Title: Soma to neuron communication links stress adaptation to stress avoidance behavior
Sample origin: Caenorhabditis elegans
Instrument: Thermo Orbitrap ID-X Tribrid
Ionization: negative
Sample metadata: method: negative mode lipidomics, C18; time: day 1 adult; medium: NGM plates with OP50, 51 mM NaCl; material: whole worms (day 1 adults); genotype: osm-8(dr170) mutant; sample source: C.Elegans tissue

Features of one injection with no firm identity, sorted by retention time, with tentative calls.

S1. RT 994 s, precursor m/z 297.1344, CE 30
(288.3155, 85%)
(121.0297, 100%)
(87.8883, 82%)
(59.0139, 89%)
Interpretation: Best ion formula, uncertain: C15H21O6-. The spectrum may be mixed.
Annotated peaks: 121.0297 = C7H5O2- | 59.0139 = C2H3O2-

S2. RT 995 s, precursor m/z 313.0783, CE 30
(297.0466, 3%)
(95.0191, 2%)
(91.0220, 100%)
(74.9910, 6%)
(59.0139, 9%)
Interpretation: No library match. Candidate ion formulas, none certain: C11H21O6S2- (92% of fragment height).

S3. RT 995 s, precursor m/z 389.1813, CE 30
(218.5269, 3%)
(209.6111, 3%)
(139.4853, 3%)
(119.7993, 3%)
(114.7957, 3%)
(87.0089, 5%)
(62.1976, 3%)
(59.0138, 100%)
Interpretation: Best ion formula, uncertain: C18H29O9-. The spectrum may be mixed.
Annotated peaks: 87.0089 = C3H3O3- | 59.0138 = C2H3O2-

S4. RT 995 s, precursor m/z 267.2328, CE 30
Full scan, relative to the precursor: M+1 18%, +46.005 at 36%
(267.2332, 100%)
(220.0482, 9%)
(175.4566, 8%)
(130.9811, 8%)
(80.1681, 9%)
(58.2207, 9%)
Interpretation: Composition C17H31O2-; not identified further. May be an in-source fragment.

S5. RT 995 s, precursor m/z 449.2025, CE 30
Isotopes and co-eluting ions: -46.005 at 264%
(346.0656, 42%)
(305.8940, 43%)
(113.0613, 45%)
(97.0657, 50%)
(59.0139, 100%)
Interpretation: Best ion formula, uncertain: C20H33O11-.
Annotated peaks: 113.0613 = C6H9O2- | 97.0657 = C6H9O- | 59.0139 = C2H3O2-

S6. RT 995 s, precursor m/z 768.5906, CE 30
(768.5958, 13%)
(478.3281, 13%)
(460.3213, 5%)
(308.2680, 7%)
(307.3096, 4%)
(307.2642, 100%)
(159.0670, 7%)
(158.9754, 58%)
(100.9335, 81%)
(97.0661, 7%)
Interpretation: Ion C44H83NO7P-, likely [M-H]- of C44H84NO7P; structure open. Much of the strong signal is not assigned to this ion. The spectrum may be mixed.

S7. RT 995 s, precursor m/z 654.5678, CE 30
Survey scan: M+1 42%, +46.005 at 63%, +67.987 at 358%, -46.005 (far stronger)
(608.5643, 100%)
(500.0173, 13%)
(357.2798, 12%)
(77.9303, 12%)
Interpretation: Composition C39H76NO6-; not identified further.

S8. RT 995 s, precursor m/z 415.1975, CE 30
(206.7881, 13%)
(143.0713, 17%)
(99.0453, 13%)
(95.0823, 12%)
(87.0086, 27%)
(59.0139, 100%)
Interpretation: Best ion formula, uncertain: C20H31O9-. The spectrum may be mixed.
Annotated peaks: 143.0713 = C7H11O3- | 99.0453 = C5H7O2- | 87.0086 = C3H3O3- | 59.0139 = C2H3O2-

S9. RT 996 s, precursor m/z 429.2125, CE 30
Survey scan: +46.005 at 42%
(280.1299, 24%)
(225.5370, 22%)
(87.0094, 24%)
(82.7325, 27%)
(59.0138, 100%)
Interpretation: Best ion formula, uncertain: C21H33O9-.
Annotated peaks: 87.0094 = C3H3O3- | 59.0138 = C2H3O2-

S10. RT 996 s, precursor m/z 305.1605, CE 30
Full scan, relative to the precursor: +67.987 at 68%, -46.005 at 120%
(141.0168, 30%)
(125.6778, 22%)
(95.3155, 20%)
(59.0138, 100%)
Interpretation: Best ion formula, uncertain: C14H25O7-. This scan alone may not settle the call.
Annotated peaks: 59.0138 = C2H3O2-

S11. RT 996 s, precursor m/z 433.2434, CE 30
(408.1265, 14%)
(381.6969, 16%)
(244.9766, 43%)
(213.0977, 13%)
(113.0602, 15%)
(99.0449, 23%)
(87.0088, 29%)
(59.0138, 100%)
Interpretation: Best ion formula, uncertain: C21H37O9-. The spectrum may be mixed.
Annotated peaks: 213.0977 = C7H17O7- | 113.0602 = C6H9O2- | 99.0449 = C5H7O2- | 87.0088 = C3H3O3- | 59.0138 = C2H3O2-

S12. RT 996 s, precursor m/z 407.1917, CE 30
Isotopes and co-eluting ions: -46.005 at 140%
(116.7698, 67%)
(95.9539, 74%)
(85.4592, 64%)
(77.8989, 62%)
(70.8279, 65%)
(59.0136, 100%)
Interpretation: Best ion formula, uncertain: C18H31O10-. Much of the strong signal is not assigned to this ion.

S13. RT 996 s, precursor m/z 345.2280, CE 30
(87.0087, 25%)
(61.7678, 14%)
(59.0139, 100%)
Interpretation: Composition C18H33O6-; not identified further. The spectrum may be mixed.
Annotated peaks: 87.0087 = C3H3O3- | 59.0139 = C2H3O2-

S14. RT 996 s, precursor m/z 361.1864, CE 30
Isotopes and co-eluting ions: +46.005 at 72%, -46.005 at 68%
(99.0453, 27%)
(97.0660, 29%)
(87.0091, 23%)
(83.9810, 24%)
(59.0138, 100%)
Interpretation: Best ion formula, uncertain: C17H29O8-.
Annotated peaks: 99.0453 = C5H7O2- | 97.0660 = C6H9O- | 87.0091 = C3H3O3- | 59.0138 = C2H3O2-

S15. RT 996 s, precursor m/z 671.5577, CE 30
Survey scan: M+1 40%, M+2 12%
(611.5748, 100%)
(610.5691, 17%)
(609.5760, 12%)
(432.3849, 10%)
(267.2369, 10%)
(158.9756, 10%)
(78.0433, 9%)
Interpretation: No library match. Candidate ion formulas, none certain: C38H75N2O7- (43% of fragment height).

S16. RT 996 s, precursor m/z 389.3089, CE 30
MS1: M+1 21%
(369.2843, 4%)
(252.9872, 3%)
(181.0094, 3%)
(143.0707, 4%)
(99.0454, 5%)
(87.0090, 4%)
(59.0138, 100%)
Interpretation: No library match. Candidate ion formulas, none certain: C22H45O3S- (75% of fragment height). If right, neutral C22H46O3S, [M-H]-. If C22H45O3S-: fragment formulas: 99.0454 C5H7O2-, 59.0138 C2H3O2-.

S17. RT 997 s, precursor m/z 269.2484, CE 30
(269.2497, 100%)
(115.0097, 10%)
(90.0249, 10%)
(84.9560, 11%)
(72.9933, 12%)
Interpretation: Best ion formula, uncertain: C17H33O2-. May be an in-source fragment. The spectrum may be mixed.

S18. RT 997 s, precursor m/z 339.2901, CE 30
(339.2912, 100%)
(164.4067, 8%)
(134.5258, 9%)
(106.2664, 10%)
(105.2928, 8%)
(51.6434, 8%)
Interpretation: Composition C21H39O3-; not identified further. This scan alone may not settle the call. The spectrum may be mixed.

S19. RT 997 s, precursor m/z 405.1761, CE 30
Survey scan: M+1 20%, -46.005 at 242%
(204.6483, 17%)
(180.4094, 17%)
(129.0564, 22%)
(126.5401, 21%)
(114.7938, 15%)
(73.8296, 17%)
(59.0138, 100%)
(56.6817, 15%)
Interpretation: Best ion formula, uncertain: C18H29O10-. This scan alone may not settle the call.
Annotated peaks: 129.0564 = C6H9O3- | 59.0138 = C2H3O2-

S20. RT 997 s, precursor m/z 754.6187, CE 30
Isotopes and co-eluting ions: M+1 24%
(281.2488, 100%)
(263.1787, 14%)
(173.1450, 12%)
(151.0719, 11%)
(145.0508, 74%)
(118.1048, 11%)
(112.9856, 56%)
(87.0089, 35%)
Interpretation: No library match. No formula scored well.

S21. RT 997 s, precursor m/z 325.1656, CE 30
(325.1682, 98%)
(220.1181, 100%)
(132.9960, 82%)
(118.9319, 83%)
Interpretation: Best ion formula, uncertain: C17H25O6-. Another ion of the same compound would help confirm this. The spectrum may be mixed.

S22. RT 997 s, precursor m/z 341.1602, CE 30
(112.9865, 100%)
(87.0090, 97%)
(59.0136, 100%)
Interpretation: Best ion formula, uncertain: C17H25O7-. This scan alone may not settle the call. The spectrum may be mixed.
Annotated peaks: 87.0090 = C3H3O3- | 59.0136 = C2H3O2-

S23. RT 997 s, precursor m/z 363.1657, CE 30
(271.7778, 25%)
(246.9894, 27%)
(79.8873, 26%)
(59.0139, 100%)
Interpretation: Best ion formula, uncertain: C16H27O9-. The spectrum may be mixed.
Annotated peaks: 59.0139 = C2H3O2-

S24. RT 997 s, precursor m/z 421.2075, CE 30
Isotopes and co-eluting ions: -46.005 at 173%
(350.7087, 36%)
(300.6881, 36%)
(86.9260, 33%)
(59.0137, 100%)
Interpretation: Best ion formula, uncertain: C19H33O10-. Much of the strong signal is not assigned to this ion.

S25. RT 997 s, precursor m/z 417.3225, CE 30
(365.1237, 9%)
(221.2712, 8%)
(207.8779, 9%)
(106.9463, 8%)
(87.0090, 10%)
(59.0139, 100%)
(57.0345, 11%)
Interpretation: Composition C23H45O6-; not identified further. This scan alone may not settle the call. The spectrum may be mixed.
Annotated peaks: 87.0090 = C3H3O3- | 59.0139 = C2H3O2- | 57.0345 = C3H5O-

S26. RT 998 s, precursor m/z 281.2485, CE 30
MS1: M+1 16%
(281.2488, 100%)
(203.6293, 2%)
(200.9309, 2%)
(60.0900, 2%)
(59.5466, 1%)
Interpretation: Best ion formula, uncertain: C18H33O2-. This scan alone may not settle the call.

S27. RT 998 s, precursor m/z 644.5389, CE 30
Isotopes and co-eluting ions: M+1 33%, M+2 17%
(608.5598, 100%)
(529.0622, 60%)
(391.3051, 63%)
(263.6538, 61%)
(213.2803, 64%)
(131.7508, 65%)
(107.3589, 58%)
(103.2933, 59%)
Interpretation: Composition C38H75ClNO4-; not identified further. Another ion of the same compound would help confirm this. Much of the strong signal is not assigned to this ion.

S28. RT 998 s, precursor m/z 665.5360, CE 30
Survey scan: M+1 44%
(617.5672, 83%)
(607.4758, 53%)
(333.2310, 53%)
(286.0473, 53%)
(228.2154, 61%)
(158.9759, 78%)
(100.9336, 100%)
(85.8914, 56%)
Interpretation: Reads as inorganic or metal-containing ion. This scan alone may not settle the call.

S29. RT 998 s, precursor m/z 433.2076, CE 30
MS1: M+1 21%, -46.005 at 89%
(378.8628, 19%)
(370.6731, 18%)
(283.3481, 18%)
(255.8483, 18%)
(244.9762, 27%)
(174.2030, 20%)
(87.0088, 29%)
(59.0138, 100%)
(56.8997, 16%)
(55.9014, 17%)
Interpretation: Best ion formula, uncertain: C20H33O10-. This scan alone may not settle the call. Much of the strong signal is not assigned to this ion.

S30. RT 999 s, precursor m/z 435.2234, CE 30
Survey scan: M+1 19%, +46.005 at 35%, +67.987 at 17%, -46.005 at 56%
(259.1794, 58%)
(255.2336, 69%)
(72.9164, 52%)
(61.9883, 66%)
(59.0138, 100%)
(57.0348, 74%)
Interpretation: Composition C20H35O10-; not identified further. This scan alone may not settle the call.
Annotated peaks: 255.2336 = C16H31O2- | 59.0138 = C2H3O2- | 57.0348 = C3H5O-
